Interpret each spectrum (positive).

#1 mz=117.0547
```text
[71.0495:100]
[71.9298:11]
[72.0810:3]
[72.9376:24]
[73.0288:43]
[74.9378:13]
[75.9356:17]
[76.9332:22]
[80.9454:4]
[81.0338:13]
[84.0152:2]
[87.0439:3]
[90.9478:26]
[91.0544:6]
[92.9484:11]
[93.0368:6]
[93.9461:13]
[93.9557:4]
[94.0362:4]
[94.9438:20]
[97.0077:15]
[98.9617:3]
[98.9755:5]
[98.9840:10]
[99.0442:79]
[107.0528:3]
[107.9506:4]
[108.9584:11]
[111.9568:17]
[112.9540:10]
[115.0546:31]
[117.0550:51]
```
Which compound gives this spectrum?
Ion C5H9O3+, likely [M+H]+ of C5H8O3; structure open. Elutes at 115 s.

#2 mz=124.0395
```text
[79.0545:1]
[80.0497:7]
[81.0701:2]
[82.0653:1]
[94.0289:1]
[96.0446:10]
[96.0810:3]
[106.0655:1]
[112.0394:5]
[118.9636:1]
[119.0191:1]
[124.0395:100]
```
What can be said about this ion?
Ion C6H6NO2+, likely [M+H]+ of C6H5NO2; structure open. Elutes at 118 s.
Peak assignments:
- 80.0497 C5H6N+ (loss of CO2)
- 94.0289 C5H4NO+ (loss of CH2O)
- 96.0446 C5H6NO+ (loss of CO)
- 124.0395 C6H6NO2+ (precursor)

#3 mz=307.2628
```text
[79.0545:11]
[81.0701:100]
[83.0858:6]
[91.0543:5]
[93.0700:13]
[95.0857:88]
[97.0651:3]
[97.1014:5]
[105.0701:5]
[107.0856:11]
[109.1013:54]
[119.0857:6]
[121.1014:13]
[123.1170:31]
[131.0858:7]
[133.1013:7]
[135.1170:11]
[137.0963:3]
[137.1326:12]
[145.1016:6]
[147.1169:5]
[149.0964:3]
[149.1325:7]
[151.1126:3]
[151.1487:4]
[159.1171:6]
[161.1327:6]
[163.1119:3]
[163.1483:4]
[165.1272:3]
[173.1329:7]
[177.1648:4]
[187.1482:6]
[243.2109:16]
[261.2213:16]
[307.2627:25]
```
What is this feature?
Ion C20H35O2+, likely [M+H]+ of C20H34O2; structure open. Elutes at 115 s.
Peak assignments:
- 79.0545 C6H7+
- 81.0701 C6H9+
- 83.0858 C6H11+
- 91.0543 C7H7+
- 93.0700 C7H9+
- 95.0857 C7H11+
- 97.1014 C7H13+
- 105.0701 C8H9+
- 107.0856 C8H11+
- 109.1013 C8H13+ (loss of C12H22O2)
- 119.0857 C9H11+ (loss of C11H24O2)
- 121.1014 C9H13+ (loss of C11H22O2)
- 123.1170 C9H15+ (loss of C11H20O2)
- 131.0858 C10H11+ (loss of C10H24O2)
- 133.1013 C10H13+ (loss of C10H22O2)
- 135.1170 C10H15+ (loss of C10H20O2)
- 137.1326 C10H17+ (loss of C10H18O2)
- 145.1016 C11H13+ (loss of C9H22O2)
- 147.1169 C11H15+ (loss of C9H20O2)
- 149.1325 C11H17+ (loss of C9H18O2)
- 151.1487 C11H19+ (loss of C9H16O2)
- 159.1171 C12H15+ (loss of C8H20O2)
- 161.1327 C12H17+ (loss of C8H18O2)
- 163.1483 C12H19+ (loss of C8H16O2)
- 177.1648 C13H21+ (loss of C7H14O2)
- 243.2109 C18H27+ (loss of C2H8O2)
- 261.2213 C18H29O+ (loss of C2H6O)
- 307.2627 C20H35O2+ (precursor)

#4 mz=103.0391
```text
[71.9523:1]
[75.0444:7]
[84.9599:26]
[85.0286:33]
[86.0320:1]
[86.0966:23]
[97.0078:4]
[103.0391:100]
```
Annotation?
Mass differences fit H2O to 85.0286, CO to 75.0444. Fragments with one fitting formula: 85.0286 C4H5O2+, 75.0444 C3H7O2+. No confident formula. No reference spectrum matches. Elutes at 117 s.

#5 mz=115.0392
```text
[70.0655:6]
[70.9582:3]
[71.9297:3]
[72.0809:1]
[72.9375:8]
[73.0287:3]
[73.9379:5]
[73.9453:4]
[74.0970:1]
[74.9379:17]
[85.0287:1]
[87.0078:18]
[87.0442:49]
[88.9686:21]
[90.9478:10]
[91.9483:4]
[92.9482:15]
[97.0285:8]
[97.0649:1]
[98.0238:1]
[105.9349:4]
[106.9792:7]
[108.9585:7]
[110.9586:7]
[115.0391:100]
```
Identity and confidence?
Mass differences fit H2O to 97.0285, CO to 87.0442, C2H4 to 87.0078. Fragments with one fitting formula: 87.0442 C4H7O2+, 87.0078 C3H3O3+, 73.0287 C3H5O2+. No confident formula. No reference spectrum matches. Elutes at 121 s.

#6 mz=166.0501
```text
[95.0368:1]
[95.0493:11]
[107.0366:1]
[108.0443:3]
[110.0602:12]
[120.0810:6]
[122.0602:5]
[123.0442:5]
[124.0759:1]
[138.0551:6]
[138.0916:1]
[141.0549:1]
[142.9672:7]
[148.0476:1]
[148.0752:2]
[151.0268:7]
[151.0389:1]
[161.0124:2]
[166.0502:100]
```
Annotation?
Ion C8H8NO3+, likely [M+H]+ of C8H7NO3; structure open. Elutes at 116 s.
Peak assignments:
- 95.0368 C5H5NO+•
- 95.0493 C6H7O+ (loss of C2HNO2)
- 108.0443 C6H6NO+ (loss of C2H2O2)
- 110.0602 C6H8NO+ (loss of C2O2)
- 122.0602 C7H8NO+ (loss of CO2)
- 123.0442 C7H7O2+ (loss of HNCO)
- 138.0551 C7H8NO2+ (loss of CO)
- 151.0268 C7H5NO3+•
- 166.0502 C8H8NO3+ (precursor)
Possible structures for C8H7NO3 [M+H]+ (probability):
- Coixol, COc1ccc2nc(O)oc2c1 (0.45)
- 5-methoxy-3H-1,3-benzoxazol-2-one, COc1ccc2oc(=O)[nH]c2c1 (0.11)
- other (0.44)

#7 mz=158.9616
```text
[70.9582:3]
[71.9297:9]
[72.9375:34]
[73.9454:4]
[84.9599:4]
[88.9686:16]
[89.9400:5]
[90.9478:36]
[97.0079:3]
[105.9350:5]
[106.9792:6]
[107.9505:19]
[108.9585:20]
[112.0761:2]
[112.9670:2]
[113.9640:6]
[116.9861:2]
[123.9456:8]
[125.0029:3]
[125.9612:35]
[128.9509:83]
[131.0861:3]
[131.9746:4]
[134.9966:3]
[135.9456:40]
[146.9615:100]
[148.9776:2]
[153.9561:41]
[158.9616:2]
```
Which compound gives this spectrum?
Reads as inorganic or metal-containing ion. Elutes at 115 s.

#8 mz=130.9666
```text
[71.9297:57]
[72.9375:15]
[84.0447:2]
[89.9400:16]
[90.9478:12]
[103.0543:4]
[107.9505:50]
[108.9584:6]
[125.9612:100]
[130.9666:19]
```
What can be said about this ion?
Reads as inorganic or metal-containing ion. Elutes at 122 s.

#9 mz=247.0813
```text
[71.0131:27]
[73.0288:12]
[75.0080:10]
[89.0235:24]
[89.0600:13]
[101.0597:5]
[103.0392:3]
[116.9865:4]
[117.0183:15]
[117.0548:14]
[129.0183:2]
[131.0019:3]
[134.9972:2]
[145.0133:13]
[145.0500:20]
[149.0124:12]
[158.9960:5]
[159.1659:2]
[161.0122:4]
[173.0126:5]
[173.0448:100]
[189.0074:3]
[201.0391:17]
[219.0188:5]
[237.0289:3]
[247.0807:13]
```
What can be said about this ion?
Ion C10H15O7+, likely [M+H]+ of C10H14O7; structure open. Elutes at 119 s.
Peak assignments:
- 71.0131 C3H3O2+ (loss of C7H12O5)
- 73.0288 C3H5O2+ (loss of C7H10O5)
- 75.0080 C2H3O3+ (loss of C8H12O4)
- 89.0235 C3H5O3+ (loss of C7H10O4)
- 89.0600 C4H9O2+ (loss of C6H6O5)
- 101.0597 C5H9O2+ (loss of C5H6O5)
- 117.0183 C4H5O4+ (loss of C6H10O3)
- 117.0548 C5H9O3+ (loss of C5H6O4)
- 145.0133 C5H5O5+ (loss of C5H10O2)
- 145.0500 C6H9O4+ (loss of C4H6O3)
- 173.0448 C7H9O5+ (loss of C3H6O2)
- 201.0391 C8H9O6+ (loss of C2H6O)
- 247.0807 C10H15O7+ (precursor)
Possible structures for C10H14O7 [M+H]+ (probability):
- diethyl 5-oxo-1,4-dioxane-2,3-dicarboxylate, CCOC(=O)C1OCC(=O)OC1C(=O)OCC (0.14)
- other (0.86)

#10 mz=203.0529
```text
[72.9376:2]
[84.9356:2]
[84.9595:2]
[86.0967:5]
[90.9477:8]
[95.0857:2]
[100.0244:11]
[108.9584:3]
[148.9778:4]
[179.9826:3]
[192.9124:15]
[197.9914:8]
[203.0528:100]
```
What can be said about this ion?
No confident formula. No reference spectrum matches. Elutes at 119 s.

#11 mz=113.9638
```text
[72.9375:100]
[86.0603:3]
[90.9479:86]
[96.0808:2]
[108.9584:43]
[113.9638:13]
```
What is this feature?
Probably not a sample metabolite as such: iron adduct ion, FeC2H4NO+. Elutes at 114 s.

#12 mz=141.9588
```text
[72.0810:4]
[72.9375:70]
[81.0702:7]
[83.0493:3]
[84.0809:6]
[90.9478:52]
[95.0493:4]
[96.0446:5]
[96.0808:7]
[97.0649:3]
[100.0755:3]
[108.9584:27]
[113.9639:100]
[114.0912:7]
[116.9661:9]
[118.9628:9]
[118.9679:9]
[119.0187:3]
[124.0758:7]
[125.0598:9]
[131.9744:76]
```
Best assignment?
Reads as inorganic or metal-containing ion. Elutes at 117 s.

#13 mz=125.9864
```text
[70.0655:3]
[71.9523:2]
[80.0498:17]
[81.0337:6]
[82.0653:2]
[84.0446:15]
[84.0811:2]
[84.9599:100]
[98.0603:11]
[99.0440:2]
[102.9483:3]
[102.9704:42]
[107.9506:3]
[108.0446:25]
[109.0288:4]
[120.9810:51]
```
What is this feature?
Probably not a sample metabolite as such: calcium adduct ion, CaC3H4NO2+. Elutes at 114 s.

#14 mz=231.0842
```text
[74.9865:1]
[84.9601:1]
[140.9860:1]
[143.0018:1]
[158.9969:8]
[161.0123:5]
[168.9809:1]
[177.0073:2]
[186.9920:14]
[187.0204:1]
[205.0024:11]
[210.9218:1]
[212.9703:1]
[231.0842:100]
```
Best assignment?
Best ion formula, uncertain: C8H16NaO6+. A better scan would help confirm this. Elutes at 121 s.

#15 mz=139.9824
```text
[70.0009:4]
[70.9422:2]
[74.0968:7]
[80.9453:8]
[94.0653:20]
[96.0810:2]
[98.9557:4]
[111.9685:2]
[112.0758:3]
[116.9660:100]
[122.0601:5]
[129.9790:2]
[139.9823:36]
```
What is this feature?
Reads as inorganic or metal-containing ion. A better scan would help confirm this. Elutes at 122 s.

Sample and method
Source given for the study: Solanum lycopersicum
Mass spectrometer: Q Exactive
Sample: extract: methanol-water (1:1); material: soil; method: Scherzo column, positive ESI, Q Exactive
Project: Tomato Endophyte Positive Mode
Keywords: Tomato, Endophyte
